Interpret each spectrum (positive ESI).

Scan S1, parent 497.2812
strong (>30%): 497.2822
medium (5-30%): 123.0423 177.0895 179.0685 209.0825 221.1183 [C13H17O3+] 237.1117 [C13H17O4+] 441.2207 442.2226 495.2772
weak (<5%): 153.0924 [C9H13O2+] 207.1008 [C12H15O3+] 295.1484 [C15H23N2O2S+]
Tentative composition C24H41N4O5S+. This scan alone may not settle the call. Confidence 0.70. Retention time: 8.0 min.

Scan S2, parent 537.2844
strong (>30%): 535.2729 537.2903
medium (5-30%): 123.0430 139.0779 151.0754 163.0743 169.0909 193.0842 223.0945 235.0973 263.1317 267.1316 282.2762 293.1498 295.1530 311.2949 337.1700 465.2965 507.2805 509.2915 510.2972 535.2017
Tentative composition C33H37N4O3+. This scan alone may not settle the call. Retention time: 8.6 min.

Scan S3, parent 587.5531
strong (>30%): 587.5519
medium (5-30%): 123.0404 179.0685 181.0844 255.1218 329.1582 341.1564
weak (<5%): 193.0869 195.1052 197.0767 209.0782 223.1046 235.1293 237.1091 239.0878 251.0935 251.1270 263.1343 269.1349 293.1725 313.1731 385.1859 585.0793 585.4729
Tentative composition C36H72N2NaO2+. This ion alone may not settle the call. Retention time: 9.1 min.

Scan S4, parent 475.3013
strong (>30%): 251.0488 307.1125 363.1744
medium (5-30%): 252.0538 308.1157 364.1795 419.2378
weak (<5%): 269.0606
Ion C28H44O4P+, likely [M+H]+ of C28H43O4P; structure open. Retention time: 8.0 min.

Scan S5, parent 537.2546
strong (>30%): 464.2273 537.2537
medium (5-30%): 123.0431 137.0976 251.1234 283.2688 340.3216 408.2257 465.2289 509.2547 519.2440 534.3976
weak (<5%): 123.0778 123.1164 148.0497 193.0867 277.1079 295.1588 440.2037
Tentative composition C32H33N4O4+. This scan alone may not settle the call. Retention time: 7.5 min.

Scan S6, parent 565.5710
strong (>30%): 282.2803 [C18H36NO+] 283.2857 310.3119 [C20H40NO+]
medium (5-30%): 123.0428 181.0813 184.8892 209.0751 211.0922 237.1119 281.2944 [C18H37N2+] 284.2868 299.3084 300.3090 309.3312 311.3177 327.3343 563.2750 563.3575 565.5696 [C36H73N2O2+ precursor]
weak (<5%): 123.0769 137.0599 [C8H9O2+] 247.0869 253.1438 254.1430 271.1154 277.1385 291.1599 293.1740 307.1536 329.1670 563.3129
Likely N-[2-(hexadecanoylamino)ethyl]octadecanamide, CCCCCCCCCCCCCCCCCC(=O)NCCNC(=O)CCCCCCCCCCCCCCC or a close isomer (C36H72N2O2, [M+H]+). Class: Fatty Acyls. This scan alone may not settle the call. Confidence 0.72. Retention time: 9.1 min.
Possible structures for C36H72N2O2 [M+H]+ (probability): 0.72 N-[2-(hexadecanoylamino)ethyl]octadecanamide, CCCCCCCCCCCCCCCCCC(=O)NCCNC(=O)CCCCCCCCCCCCCCC; 0.28 other

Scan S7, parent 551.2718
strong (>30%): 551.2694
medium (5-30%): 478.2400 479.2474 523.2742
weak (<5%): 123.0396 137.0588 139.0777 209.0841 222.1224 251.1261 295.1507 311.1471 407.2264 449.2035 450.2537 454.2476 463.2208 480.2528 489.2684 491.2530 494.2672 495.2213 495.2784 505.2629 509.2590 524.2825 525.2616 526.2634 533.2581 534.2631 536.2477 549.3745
Neutral losses: CO to 523.2742, C2H2O to 509.2590. No formula scored well. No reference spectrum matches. Retention time: 7.7 min.

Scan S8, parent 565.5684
strong (>30%): 282.2811 [C18H36NO+] 310.3134
medium (5-30%): 123.0436 [C7H7O2+] 193.0814 279.1578 281.2944 [C18H37N2+] 283.2857 299.3065 [C18H39N2O+] 309.3267 [C20H41N2+] 311.3152 312.3191 327.3386 [C20H43N2O+]
weak (<5%): 123.0829 137.0585 184.8904 223.0916 233.1506 251.1261 267.1205 269.1390 282.2396 284.2920 285.1433 293.1384 300.3093 307.1546 321.1266 323.1473 328.3385 563.3028 565.5662 [C36H73N2O2+ precursor]
Likely N-[2-(hexadecanoylamino)ethyl]octadecanamide, CCCCCCCCCCCCCCCCCC(=O)NCCNC(=O)CCCCCCCCCCCCCCC or a close isomer (C36H72N2O2, [M+H]+). Class: Fatty Acyls. This scan alone may not settle the call. Confidence 0.74. Retention time: 9.1 min.
Possible structures for C36H72N2O2 [M+H]+ (probability): 0.74 N-[2-(hexadecanoylamino)ethyl]octadecanamide, CCCCCCCCCCCCCCCCCC(=O)NCCNC(=O)CCCCCCCCCCCCCCC; 0.26 other

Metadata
Source: Ceratotherium simum simum
Instrument: maXis
Preparation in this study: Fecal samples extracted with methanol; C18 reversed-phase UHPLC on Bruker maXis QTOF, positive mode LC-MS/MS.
Run details: extract: methanol; method: C18 UHPLC, Bruker maXis QTOF, positive mode; material: feces
Data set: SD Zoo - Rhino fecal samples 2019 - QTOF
